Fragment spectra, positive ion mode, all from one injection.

{"spectrum": "S1", "precursor": 674.4436, "peaks": {"184.0733": 100, "185.0796": 5, "319.2279": [13, "C20H31O3+"], "321.2329": 6, "375.2569": [17, "C23H35O4+"], "376.2586": 5, "674.4443": [7, "C35H65NO9P+ precursor"]}}
Annotation: Tentatively the lipid PS O-29:3 (C35H64NO9P, [M+H]+). Confidence 0.56. It comes off at 7.8 min.

{"spectrum": "S2", "precursor": 540.4300, "peaks": {"81.0689": [6, "C6H9+"], "102.0908": [11, "C5H12NO+"], "123.1152": [16, "C9H15+"], "184.0695": 4, "283.2660": [31, "C18H35O2+"], "284.2693": 6, "285.2770": 4, "340.3218": [100, "C21H42NO2+"], "341.3264": 27, "366.3409": 6, "540.4255": [30, "C31H58NO6+ precursor"]}}
Annotation: Ion C31H58NO6+, likely [M+H]+ of C31H57NO6; structure open. Class: Fatty Acyls. Confidence 0.81. It comes off at 7.9 min.
Possible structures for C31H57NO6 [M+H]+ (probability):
- CCCCCCCCCCCCCCCC(=O)OCCN1C(C)(C)CC(OC(=O)CCC(=O)O)CC1(C)C (in silico), p=23%
- something else, p=77%

{"spectrum": "S3", "precursor": 337.2749, "peaks": {"67.0560": [13, "C5H7+"], "69.0695": [8, "C5H9+"], "79.0554": [13, "C6H7+"], "81.0706": [43, "C6H9+"], "83.0872": [10, "C6H11+"], "91.0541": [12, "C7H7+"], "93.0700": [26, "C7H9+"], "95.0854": [68, "C7H11+"], "96.0893": 6, "97.0664": [5, "C6H9O+"], "97.1004": [9, "C7H13+"], "105.0706": [18, "C8H9+"], "107.0849": [20, "C8H11+"], "109.1016": [36, "C8H13+"], "119.0865": [18, "C9H11+"], "121.1007": [18, "C9H13+"], "123.1164": [17, "C9H15+"], "133.1009": [37, "C10H13+"], "135.1159": [10, "C10H15+"], "137.0924": 5, "137.1329": [9, "C10H17+"], "147.1170": [17, "C11H15+"], "149.1339": [8, "C11H17+"], "161.1340": [9, "C12H17+"], "175.1484": [8, "C13H19+"], "245.2266": [5, "C18H29+"], "263.2377": [14, "C18H31O+"], "337.2739": [100, "C21H37O3+ precursor"]}}
Annotation: Tentatively the lipid MG 18:2 (C21H38O4, [M+H-H2O]+). Confidence 0.57. It comes off at 8.1 min.

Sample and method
Source given for the study: food fermentation metagenome
MS platform: maXis
Preparation in this study: Standard ethanol extraction; C18 reversed-phase UHPLC, Bruker maXis Impact, positive polarity data-dependent LC-MS/MS.
Run details: material: Tempeh_fermented_soybean_product; food description: raw lentil tempeh; extract: ethanol; method: maXis Impact, C18 RP-UHPLC, positive mode LC-MS/MS
Title: GFOP - Food - Plate4 fermented
